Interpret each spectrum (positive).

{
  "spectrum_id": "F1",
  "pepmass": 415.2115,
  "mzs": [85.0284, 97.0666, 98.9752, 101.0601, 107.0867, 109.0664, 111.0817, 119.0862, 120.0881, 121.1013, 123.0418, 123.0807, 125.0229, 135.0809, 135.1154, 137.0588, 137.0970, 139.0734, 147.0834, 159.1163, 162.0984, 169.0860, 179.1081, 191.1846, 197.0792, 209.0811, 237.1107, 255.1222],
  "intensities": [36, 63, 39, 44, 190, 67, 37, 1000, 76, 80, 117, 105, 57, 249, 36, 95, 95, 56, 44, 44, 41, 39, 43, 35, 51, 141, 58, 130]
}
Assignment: Ion formula C24H31O6+; adduct and structure open. A better scan would help confirm this. RT = 6.3 min.
Annotated peaks: 179.1081 = C11H15O2+; 159.1163 = C12H15+; 137.0970 = C9H13O+; 135.0809 = C9H11O+; 125.0229 = C6H5O3+; 121.1013 = C9H13+; 119.0862 = C9H11+; 109.0664 = C7H9O+; 107.0867 = C8H11+; 101.0601 = C5H9O2+; 97.0666 = C6H9O+

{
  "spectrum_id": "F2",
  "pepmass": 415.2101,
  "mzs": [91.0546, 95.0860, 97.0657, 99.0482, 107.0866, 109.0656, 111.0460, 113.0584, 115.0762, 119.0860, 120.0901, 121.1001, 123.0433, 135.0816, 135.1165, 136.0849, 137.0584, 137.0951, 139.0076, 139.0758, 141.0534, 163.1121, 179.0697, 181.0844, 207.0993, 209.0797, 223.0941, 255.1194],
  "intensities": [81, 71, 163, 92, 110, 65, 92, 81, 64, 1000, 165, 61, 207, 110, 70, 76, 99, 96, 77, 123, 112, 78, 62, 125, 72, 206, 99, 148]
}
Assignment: Tentative composition C24H31O6+. A better scan would help confirm this. RT = 6.4 min.
Annotated peaks: 223.0941 = C12H15O4+ (loss of C12H16O2); 207.0993 = C12H15O3+; 163.1121 = C11H15O+; 141.0534 = C7H9O3+; 139.0758 = C8H11O2+; 137.0951 = C9H13O+; 135.1165 = C10H15+; 135.0816 = C9H11O+; 121.1001 = C9H13+; 119.0860 = C9H11+; 115.0762 = C6H11O2+; 113.0584 = C6H9O2+; 111.0460 = C6H7O2+; 109.0656 = C7H9O+; 107.0866 = C8H11+; 97.0657 = C6H9O+; 95.0860 = C7H11+; 91.0546 = C7H7+

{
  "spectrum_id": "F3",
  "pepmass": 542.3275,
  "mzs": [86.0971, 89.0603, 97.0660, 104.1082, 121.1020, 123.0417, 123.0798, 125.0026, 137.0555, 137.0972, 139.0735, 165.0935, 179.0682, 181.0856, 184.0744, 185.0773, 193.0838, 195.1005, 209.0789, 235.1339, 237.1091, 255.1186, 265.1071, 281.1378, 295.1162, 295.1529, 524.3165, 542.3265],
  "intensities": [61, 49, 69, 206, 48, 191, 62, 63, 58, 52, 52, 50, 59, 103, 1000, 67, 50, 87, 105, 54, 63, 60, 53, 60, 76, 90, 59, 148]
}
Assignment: C28H49NO7P+; most likely C28H48NO7P as [M+H]+. No structure assigned. RT = 6.5 min.
Annotated peaks: 542.3265 = C28H49NO7P+ (precursor); 524.3165 = C28H47NO6P+ (loss of H2O); 235.1339 = C14H19O3+; 139.0735 = C8H11O2+; 137.0972 = C9H13O+; 121.1020 = C9H13+; 104.1082 = C5H14NO+; 97.0660 = C6H9O+; 86.0971 = C5H12N+

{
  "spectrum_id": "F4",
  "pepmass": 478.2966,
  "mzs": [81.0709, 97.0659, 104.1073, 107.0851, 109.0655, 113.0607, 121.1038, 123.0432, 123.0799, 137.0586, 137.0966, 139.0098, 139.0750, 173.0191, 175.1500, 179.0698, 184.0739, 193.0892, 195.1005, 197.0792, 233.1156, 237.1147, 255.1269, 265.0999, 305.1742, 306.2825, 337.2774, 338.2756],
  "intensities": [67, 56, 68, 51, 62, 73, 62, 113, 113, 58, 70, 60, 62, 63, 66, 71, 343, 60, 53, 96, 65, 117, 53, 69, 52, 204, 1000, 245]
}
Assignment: Tentative composition C23H45NO7P+. RT = 6.8 min.
Annotated peaks: 337.2774 = C21H37O3+ (loss of C2H8NO4P); 306.2825 = C20H36NO+ (loss of C3H9O6P); 233.1156 = C14H17O3+; 175.1500 = C13H19+; 173.0191 = C3H10O6P+; 139.0750 = C8H11O2+; 137.0966 = C9H13O+; 113.0607 = C6H9O2+; 109.0655 = C7H9O+; 107.0851 = C8H11+; 104.1073 = C5H14NO+; 97.0659 = C6H9O+; 81.0709 = C6H9+

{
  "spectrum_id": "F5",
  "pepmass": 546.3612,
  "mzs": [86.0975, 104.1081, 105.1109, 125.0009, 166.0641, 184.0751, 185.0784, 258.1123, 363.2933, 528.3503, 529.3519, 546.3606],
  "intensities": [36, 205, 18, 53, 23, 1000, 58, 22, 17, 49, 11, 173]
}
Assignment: Likely the lipid LPC 20:3 (C28H52NO7P, [M+H]+). RT = 7.0 min.
Annotated peaks: 546.3606 = C28H53NO7P+ (precursor); 528.3503 = C28H51NO6P+ (loss of H2O); 125.0009 = C2H6O4P+; 104.1081 = C5H14NO+

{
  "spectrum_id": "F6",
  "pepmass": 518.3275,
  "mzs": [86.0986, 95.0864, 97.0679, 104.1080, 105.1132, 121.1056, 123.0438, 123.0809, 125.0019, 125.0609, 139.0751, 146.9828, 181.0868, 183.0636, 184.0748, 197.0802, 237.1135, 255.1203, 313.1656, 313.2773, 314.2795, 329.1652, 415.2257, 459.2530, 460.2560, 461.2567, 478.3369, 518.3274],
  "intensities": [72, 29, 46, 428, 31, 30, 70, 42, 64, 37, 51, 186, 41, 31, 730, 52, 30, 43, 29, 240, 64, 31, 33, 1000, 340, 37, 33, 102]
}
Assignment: Likely the lipid LPC 16:0 (C24H50NO7P, [M+Na]+). RT = 7.0 min.
Annotated peaks: 518.3274 = C24H50NNaO7P+ (precursor); 459.2530 = C21H41NaO7P+ (loss of C3H9N); 139.0751 = C8H11O2+; 104.1080 = C5H14NO+

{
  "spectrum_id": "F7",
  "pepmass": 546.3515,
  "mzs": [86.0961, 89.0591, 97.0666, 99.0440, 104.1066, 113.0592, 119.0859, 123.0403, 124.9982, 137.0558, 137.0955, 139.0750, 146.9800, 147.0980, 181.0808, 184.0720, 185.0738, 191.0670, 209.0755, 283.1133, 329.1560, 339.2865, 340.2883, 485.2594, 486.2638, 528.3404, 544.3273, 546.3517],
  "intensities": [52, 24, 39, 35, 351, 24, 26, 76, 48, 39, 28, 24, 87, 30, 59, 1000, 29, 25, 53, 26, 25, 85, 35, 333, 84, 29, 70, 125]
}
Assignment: A weak lead: LPC 20:3, C28H52NO7P, [M+H]+. RT = 7.1 min.
Annotated peaks: 546.3517 = C28H53NO7P+ (precursor); 339.2865 = C21H39O3+; 184.0720 = C5H15NO4P+; 124.9982 = C2H6O4P+; 104.1066 = C5H14NO+; 86.0961 = C5H12N+

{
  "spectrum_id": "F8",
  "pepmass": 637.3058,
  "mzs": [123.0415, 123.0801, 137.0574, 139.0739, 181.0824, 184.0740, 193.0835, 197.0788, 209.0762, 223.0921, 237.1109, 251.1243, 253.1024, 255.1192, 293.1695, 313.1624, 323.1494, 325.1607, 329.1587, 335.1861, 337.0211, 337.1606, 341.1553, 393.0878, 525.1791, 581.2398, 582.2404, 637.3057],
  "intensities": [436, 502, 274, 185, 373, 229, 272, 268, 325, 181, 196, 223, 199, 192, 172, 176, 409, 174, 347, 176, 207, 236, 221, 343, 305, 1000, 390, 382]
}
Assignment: Losses from the precursor: C4H8 to 581.2398. Formula candidates: C27H50NaO15+ (94% of fragment height). RT = 8.7 min

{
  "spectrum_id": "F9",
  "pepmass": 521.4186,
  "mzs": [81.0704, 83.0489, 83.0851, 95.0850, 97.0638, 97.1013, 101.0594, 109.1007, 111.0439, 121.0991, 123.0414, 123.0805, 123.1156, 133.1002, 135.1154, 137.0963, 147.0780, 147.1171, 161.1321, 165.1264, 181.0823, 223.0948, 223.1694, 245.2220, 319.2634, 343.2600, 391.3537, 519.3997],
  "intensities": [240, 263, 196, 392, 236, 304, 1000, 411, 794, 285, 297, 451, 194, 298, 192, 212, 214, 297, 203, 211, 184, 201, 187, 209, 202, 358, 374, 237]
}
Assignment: Small ions: 97.1013 C7H13+, 83.0851 C6H11+, 81.0704 C6H9+. Formula candidates: C27H57N2O7+ (95% of fragment height). RT = 8.8 min

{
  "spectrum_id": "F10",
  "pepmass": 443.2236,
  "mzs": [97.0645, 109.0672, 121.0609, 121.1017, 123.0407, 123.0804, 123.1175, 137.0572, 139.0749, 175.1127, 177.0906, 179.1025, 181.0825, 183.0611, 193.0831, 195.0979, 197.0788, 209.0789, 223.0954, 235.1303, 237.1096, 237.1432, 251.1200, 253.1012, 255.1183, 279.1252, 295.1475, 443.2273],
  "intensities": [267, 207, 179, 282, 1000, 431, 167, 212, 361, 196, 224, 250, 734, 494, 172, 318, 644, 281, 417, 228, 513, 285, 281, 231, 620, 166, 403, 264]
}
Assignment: Tentative composition C20H36NaO9+. A better scan would help confirm this. RT = 9.3 min.
Annotated peaks: 443.2273 = C20H36NaO9+ (precursor); 179.1025 = C9H16NaO2+; 175.1127 = C12H15O+; 123.1175 = C9H15+; 121.1017 = C9H13+; 121.0609 = C6H10NaO+; 97.0645 = C6H9O+

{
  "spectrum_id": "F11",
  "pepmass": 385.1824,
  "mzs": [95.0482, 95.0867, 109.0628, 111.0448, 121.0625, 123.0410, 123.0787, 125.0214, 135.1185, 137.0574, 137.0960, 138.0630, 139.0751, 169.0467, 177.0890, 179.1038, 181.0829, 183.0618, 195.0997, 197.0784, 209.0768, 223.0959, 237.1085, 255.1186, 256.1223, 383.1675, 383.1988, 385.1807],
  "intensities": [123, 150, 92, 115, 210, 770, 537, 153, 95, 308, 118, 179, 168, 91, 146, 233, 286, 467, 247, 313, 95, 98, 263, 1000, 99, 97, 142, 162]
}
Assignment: Small ions: 135.1185 C10H15+, 95.0867 C7H11+. RT = 9.7 min

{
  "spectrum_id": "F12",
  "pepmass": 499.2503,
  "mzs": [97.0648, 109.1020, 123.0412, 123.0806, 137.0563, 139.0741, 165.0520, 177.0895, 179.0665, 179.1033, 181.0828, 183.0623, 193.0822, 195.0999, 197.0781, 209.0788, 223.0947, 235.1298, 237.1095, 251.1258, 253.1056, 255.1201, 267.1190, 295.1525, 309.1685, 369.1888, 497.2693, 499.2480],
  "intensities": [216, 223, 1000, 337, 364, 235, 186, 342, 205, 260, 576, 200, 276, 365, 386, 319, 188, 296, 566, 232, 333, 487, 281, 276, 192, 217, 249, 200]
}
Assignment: Small ions: 109.1020 C8H13+. Formula candidates: C23H40NaO10+ (96% of fragment height). RT = 9.9 min

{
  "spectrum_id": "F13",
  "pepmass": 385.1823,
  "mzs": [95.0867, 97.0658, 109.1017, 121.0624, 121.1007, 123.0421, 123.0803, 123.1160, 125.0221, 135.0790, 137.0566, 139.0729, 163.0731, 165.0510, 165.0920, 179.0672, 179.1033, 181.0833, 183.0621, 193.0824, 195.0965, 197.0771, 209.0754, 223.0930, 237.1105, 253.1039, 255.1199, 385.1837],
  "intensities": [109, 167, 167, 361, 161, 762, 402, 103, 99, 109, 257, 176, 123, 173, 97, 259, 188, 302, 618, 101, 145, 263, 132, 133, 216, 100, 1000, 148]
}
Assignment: Small ions: 109.1017 C8H13+, 95.0867 C7H11+. Formula candidates: C17H30NaO8+ (93% of fragment height). RT = 10.2 min

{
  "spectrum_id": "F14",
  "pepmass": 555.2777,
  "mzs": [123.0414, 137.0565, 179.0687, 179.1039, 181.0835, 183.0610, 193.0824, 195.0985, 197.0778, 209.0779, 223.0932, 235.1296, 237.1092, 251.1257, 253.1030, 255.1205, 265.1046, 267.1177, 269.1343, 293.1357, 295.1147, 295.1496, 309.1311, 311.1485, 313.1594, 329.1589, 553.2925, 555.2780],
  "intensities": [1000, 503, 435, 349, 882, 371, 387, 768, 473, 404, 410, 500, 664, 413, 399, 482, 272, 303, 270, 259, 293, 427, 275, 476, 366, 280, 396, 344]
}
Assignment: Formula candidates: C26H44NaO11+ (96% of fragment height). RT = 10.4 min

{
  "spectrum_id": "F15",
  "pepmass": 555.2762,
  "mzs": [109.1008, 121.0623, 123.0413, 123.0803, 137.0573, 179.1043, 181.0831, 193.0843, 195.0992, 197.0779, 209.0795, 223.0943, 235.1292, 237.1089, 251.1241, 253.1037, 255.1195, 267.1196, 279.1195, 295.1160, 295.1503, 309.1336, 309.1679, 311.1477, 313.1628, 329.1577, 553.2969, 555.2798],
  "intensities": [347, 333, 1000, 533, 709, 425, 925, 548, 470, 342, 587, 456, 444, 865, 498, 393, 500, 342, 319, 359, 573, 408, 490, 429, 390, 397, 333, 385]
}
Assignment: Formula candidates: C26H44NaO11+ (100% of fragment height). RT = 10.4 min

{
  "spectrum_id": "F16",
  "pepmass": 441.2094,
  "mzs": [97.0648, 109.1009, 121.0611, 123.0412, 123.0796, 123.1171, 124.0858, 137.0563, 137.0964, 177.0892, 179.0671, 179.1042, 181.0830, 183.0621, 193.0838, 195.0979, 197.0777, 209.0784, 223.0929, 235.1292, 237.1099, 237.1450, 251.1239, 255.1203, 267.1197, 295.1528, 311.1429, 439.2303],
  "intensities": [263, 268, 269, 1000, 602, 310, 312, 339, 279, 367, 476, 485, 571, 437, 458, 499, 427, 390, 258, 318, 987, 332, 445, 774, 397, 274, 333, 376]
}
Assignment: Tentative composition C20H34NaO9+. A better scan would help confirm this. RT = 10.4 min.
Annotated peaks: 311.1429 = C14H24NaO6+ (loss of C6H10O3); 295.1528 = C14H24NaO5+ (loss of C6H10O4); 251.1239 = C12H20NaO4+ (loss of C8H14O5); 237.1450 = C12H22NaO3+; 235.1292 = C12H20NaO3+; 223.0929 = C10H16NaO4+; 179.1042 = C9H16NaO2+; 137.0964 = C9H13O+; 123.1171 = C9H15+; 121.0611 = C6H10NaO+; 109.1009 = C8H13+; 97.0648 = C6H9O+

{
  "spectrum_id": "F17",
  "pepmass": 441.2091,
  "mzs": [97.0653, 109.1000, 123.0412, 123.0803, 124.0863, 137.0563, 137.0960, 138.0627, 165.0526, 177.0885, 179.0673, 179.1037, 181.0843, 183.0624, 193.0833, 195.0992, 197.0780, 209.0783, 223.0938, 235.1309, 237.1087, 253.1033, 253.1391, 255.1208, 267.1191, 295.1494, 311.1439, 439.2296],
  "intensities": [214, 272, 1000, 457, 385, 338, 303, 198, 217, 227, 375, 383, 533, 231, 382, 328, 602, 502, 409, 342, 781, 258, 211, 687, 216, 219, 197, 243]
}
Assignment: C20H34NaO9+; most likely C20H34O9 as [M+Na]+. No structure assigned. A better scan would help confirm this. RT = 10.5 min.
Annotated peaks: 311.1439 = C14H24NaO6+ (loss of C6H10O3); 295.1494 = C14H24NaO5+ (loss of C6H10O4); 267.1191 = C12H20NaO5+ (loss of C8H14O4); 253.1391 = C12H22NaO4+ (loss of C8H12O5); 253.1033 = C11H18NaO5+ (loss of C9H16O4); 223.0938 = C10H16NaO4+; 179.1037 = C9H16NaO2+; 165.0526 = C7H10NaO3+; 137.0960 = C9H13O+; 97.0653 = C6H9O+

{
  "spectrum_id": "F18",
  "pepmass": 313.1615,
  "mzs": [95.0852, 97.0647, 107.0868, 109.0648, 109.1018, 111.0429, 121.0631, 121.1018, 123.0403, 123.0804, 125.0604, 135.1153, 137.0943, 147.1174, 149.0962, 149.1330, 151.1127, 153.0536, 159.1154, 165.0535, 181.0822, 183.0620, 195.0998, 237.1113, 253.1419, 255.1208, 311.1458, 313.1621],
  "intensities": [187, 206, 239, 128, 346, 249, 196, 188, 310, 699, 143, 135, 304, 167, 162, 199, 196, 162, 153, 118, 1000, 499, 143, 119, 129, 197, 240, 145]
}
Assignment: Tentative composition C14H26NaO6+. This ion alone may not settle the call. RT = 10.5 min.
Annotated peaks: 313.1621 = C14H26NaO6+ (precursor); 253.1419 = C12H22NaO4+ (loss of C2H4O2); 151.1127 = C10H15O+ (loss of C4H11NaO5); 149.1330 = C11H17+ (loss of C3H9NaO6); 149.0962 = C10H13O+ (loss of C4H13NaO5); 147.1174 = C11H15+ (loss of C3H11NaO6); 125.0604 = C7H9O2+ (loss of C7H17NaO4); 121.1018 = C9H13+ (loss of C5H13NaO6); 109.1018 = C8H13+; 109.0648 = C7H9O+; 107.0868 = C8H11+; 97.0647 = C6H9O+; 95.0852 = C7H11+

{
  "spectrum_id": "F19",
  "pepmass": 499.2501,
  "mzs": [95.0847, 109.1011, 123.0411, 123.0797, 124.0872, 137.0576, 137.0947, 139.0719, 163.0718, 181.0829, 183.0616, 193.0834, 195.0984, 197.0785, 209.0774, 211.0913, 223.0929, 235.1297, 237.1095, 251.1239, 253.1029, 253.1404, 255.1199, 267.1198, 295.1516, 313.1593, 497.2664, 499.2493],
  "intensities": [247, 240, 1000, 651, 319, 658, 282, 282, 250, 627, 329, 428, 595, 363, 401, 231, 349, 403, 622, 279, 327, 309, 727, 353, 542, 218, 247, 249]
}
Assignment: Tentative composition C23H40NaO10+. RT = 10.5 min.
Annotated peaks: 499.2493 = C23H40NaO10+ (precursor); 313.1593 = C14H26NaO6+ (loss of C9H14O4); 253.1404 = C12H22NaO4+; 251.1239 = C12H20NaO4+; 235.1297 = C12H20NaO3+; 223.0929 = C10H16NaO4+; 163.0718 = C8H12NaO2+; 139.0719 = C6H12NaO2+; 109.1011 = C8H13+

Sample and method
Source given for the study: Homo sapiens
Mass spectrometer: maXis
Study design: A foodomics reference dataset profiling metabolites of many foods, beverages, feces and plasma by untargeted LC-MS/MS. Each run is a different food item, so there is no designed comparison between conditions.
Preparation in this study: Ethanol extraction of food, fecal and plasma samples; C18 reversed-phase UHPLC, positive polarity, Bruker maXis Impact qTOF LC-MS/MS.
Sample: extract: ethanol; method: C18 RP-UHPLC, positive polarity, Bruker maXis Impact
Data set: CIAO C18-LC-MS/MS Positive Polarity
MassIVE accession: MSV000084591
